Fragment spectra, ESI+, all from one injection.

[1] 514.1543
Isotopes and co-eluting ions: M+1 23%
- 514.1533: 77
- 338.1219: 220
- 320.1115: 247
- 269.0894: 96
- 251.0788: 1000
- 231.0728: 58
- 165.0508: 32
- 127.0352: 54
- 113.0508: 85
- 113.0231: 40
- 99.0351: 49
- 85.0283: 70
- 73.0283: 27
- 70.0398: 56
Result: Best ion formula, uncertain: C21H23F3N5O7+. It comes off at 457 s. Collision energy 35.
Peaks: 85.0283 C4H5O2+ | 99.0351 C4H4FN2+ | 269.0894 C13H12F3N2O+ | 514.1533 C21H23F3N5O7+ (precursor)

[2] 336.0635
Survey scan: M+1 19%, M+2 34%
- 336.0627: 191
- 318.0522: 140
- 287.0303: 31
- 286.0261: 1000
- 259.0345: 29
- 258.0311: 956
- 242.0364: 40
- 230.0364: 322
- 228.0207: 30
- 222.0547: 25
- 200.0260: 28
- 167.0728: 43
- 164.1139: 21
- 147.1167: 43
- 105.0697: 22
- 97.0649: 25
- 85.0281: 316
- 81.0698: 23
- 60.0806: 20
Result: Tentatively COC(=O)c1c(C)nc(CO)c(C(=O)O)c1-c1ccccc1Cl or a related isomer (C16H14ClNO5, [M+H]+). It comes off at 454 s. Collision energy 35.
Chance of each structure for C16H14ClNO5 [M+H]+: COC(=O)c1c(C)nc(CO)c(C(=O)O)c1-c1ccccc1Cl 0.41 | something else 0.59
Peaks: 85.0281 C4H5O2+ | 230.0364 C13H9ClNO+ | 242.0364 C14H9ClNO+ (C2H6O4 lost) | 258.0311 C14H9ClNO2+ (C2H6O3 lost) | 286.0261 C15H9ClNO3+ (CH6O2 lost) | 318.0522 C16H13ClNO4+ (H2O lost) | 336.0627 C16H15ClNO5+ (precursor)

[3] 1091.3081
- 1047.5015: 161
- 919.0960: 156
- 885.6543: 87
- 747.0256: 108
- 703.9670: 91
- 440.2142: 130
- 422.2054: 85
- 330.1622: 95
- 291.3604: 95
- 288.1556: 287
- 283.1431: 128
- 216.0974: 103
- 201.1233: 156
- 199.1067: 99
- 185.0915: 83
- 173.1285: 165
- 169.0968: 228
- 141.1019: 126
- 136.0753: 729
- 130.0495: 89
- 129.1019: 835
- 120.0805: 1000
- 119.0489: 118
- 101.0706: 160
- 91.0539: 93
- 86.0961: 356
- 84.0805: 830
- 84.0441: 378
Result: No confident match or formula. The spectrum may be mixed. It comes off at 474 s. Collision energy 35.

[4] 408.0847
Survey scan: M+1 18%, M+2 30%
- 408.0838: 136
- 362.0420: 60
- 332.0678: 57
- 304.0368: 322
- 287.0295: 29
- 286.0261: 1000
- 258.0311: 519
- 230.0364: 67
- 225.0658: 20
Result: Tentatively CCOC(=O)c1c(COCC(=O)O)nc(C)c(C(=O)O)c1-c1ccccc1Cl or a related isomer (C19H18ClNO7, [M+H]+). Class: Benzene and substituted derivatives. It comes off at 461 s. Collision energy 35.
Chance of each structure for C19H18ClNO7 [M+H]+: CCOC(=O)c1c(COCC(=O)O)nc(C)c(C(=O)O)c1-c1ccccc1Cl 0.39 | CCOC(=O)c1c(C)nc(CO)c(C(=O)OCC(=O)O)c1-c1ccccc1Cl (in silico) 0.03 | something else 0.58
Peaks: 230.0364 C13H9ClNO+ | 258.0311 C14H9ClNO2+ | 286.0261 C15H9ClNO3+ | 304.0368 C15H11ClNO4+ | 332.0678 C17H15ClNO4+ (C2H4O3 lost) | 362.0420 C17H13ClNO6+ (C2H6O lost) | 408.0838 C19H19ClNO7+ (precursor)

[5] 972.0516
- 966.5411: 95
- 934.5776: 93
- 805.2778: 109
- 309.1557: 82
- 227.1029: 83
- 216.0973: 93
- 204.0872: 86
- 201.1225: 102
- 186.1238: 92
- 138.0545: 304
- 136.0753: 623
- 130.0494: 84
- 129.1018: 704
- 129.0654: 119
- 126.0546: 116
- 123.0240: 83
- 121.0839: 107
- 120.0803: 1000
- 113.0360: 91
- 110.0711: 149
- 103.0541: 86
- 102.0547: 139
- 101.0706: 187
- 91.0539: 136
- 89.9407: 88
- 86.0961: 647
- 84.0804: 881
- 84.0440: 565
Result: Not annotated. The spectrum may be mixed. It comes off at 476 s. Collision energy 35.

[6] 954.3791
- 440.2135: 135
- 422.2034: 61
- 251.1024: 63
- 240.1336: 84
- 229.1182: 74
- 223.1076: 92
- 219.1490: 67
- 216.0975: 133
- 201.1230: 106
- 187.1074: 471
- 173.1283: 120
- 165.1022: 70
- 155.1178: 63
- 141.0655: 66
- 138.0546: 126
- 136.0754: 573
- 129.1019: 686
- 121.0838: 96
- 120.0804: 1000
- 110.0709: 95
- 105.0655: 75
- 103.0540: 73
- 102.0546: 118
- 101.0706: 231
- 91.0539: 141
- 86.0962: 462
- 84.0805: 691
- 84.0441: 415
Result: No confident match or formula. The spectrum may be mixed. It comes off at 476 s. Collision energy 35.

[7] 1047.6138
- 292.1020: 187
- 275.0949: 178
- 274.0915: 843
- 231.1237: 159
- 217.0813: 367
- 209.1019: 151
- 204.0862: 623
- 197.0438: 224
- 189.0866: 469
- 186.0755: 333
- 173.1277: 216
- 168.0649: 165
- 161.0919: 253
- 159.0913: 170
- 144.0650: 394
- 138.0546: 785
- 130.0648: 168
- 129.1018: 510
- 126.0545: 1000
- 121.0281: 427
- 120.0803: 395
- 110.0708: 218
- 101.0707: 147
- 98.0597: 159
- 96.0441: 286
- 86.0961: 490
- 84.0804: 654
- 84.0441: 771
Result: No confident match or formula. The spectrum may be mixed. It comes off at 457 s. Collision energy 35.

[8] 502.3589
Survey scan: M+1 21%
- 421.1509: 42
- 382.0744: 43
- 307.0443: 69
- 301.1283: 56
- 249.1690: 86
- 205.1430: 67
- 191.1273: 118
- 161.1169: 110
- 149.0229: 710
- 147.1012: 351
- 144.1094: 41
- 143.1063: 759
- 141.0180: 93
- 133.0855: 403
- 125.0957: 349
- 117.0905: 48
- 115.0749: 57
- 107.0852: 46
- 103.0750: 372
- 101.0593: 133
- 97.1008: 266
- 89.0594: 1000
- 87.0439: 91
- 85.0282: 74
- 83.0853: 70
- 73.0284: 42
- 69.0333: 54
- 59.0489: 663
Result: C23H52NO10+; most likely C23H48O10 as [M+NH4]+. No structure assigned. A better scan would help confirm this. It comes off at 465 s. Collision energy 35.
Chance of each structure for C23H48O10 [M+NH4]+: CCCCOCCOCCOCCOCCOCCOCCOCCOCCOCCOC 0.18 | something else 0.82
Peaks: 59.0489 C3H7O+ | 69.0333 C4H5O+ | 73.0284 C3H5O2+ | 83.0853 C6H11+ | 85.0282 C4H5O2+ | 87.0439 C4H7O2+ | 89.0594 C4H9O2+ | 97.1008 C7H13+ | 101.0593 C5H9O2+ | 103.0750 C5H11O2+ | 107.0852 C8H11+ | 115.0749 C6H11O2+ | 117.0905 C6H13O2+ | 125.0957 C8H13O+ | 133.0855 C6H13O3+ | 141.0180 C6H5O4+ | 143.1063 C8H15O2+ | 147.1012 C7H15O3+ | 149.0229 C8H5O3+ | 161.1169 C8H17O3+ | 191.1273 C9H19O4+ | 205.1430 C10H21O4+ | 249.1690 C12H25O5+

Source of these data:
Sample origin: Homo sapiens
Acquired on: Thermo Orbitrap Fusion Lumos Tribrid
Study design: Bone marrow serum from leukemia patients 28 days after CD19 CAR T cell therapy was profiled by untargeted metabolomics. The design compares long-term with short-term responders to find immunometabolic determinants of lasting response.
Method: reversed-phase positive
Material: bone marrow serum
Clinical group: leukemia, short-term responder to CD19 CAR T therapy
Treatment: CD19 CAR T cell therapy
Time: day 28 after CAR T infusion
Data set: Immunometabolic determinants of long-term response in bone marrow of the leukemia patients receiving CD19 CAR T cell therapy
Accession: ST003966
